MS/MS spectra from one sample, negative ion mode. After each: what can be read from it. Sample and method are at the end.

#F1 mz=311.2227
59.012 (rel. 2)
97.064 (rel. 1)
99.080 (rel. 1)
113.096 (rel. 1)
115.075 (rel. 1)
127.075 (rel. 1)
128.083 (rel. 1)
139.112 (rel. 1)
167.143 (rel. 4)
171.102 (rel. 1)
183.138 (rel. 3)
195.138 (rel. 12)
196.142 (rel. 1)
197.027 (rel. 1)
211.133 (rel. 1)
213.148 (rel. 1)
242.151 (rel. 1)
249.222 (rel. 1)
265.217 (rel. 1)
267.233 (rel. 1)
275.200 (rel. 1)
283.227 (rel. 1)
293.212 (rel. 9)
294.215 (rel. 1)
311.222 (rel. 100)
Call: Ion formula probably C18H31O4-. This spectrum alone may not be enough to confirm it. Estimated probability 0.76. CE 27.5.
Annotated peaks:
- 167.143 = C11H19O-
- 195.138 = C12H19O2-
- 211.133 = C12H19O3-
- 249.222 = C17H29O- loss of CH2O3
- 265.217 = C17H29O2- loss of CH2O2
- 267.233 = C17H31O2- loss of CO2
- 283.227 = C17H31O3- loss of CO
- 293.212 = C18H29O3- loss of H2O
- 311.222 = precursor

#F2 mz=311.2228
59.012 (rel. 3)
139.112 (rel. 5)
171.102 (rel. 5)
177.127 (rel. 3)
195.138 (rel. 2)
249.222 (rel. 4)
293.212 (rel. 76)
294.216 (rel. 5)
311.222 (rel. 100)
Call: Ion formula probably C18H31O4-. This spectrum alone may not be enough to confirm it. Estimated probability 0.84. CE 27.5.
Annotated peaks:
- 249.222 = C17H29O- loss of CH2O3
- 293.212 = C18H29O3- loss of H2O
- 311.222 = precursor

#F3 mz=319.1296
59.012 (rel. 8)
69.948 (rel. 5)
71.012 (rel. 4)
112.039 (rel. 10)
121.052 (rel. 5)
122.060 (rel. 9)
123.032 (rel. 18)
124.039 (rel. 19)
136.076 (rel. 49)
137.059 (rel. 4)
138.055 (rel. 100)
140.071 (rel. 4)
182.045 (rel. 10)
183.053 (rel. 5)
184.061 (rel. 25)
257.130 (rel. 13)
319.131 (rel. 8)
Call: Ion formula probably C16H19N2O5-. This spectrum alone may not be enough to confirm it. CE 27.5.

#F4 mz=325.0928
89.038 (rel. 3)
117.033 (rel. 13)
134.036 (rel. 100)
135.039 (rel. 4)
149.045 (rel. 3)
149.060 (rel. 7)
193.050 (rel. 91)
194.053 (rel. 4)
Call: Ion formula probably C15H17O8-. This spectrum alone may not be enough to confirm it. CE 27.5.

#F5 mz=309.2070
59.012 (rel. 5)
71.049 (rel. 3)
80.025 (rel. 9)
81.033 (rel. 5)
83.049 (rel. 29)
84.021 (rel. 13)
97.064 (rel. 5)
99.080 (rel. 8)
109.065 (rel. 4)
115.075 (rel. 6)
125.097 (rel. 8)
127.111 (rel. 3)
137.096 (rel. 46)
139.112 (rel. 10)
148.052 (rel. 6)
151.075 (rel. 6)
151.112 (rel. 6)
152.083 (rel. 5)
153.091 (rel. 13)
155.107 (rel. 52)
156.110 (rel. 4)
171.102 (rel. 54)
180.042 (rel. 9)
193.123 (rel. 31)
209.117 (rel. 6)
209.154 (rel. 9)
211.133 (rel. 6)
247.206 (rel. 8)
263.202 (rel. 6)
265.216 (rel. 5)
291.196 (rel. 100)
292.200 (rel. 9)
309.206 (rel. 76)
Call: Ion formula probably C18H29O4-. This spectrum alone may not be enough to confirm it. CE 27.5.

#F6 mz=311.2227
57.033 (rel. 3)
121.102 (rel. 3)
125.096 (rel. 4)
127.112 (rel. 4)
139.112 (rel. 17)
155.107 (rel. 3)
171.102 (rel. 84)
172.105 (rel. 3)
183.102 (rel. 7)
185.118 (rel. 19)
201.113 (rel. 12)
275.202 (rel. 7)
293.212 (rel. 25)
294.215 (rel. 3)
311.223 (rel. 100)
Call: Ion formula probably C18H31O4-. This spectrum alone may not be enough to confirm it. CE 27.5.

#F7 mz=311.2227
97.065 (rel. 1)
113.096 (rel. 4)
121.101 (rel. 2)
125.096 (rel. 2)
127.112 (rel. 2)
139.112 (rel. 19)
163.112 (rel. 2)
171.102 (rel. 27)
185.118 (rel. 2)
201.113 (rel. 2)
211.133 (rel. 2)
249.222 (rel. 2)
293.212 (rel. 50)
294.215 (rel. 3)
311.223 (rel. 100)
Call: Ion formula probably C18H31O4-. This spectrum alone may not be enough to confirm it. Estimated probability 0.79. CE 27.5.
Annotated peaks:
- 171.102 = C9H15O3-
- 185.118 = C10H17O3-
- 211.133 = C12H19O3-
- 249.222 = C17H29O- loss of CH2O3
- 293.212 = C18H29O3- loss of H2O
- 311.223 = precursor

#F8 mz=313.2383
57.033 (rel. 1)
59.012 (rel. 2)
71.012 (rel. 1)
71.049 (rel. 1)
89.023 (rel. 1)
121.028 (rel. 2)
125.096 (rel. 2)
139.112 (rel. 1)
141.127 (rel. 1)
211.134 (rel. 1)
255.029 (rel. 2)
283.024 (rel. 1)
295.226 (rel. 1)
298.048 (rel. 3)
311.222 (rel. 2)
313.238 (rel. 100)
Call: Ion formula probably C18H33O4-. CE 27.5.

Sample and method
Organism listed for the study: Hemerocallis fulva
Acquired on: Q Exactive
Study: Reference metabolome of Hemerocallis fulva, several tissues, redundant spectra removed
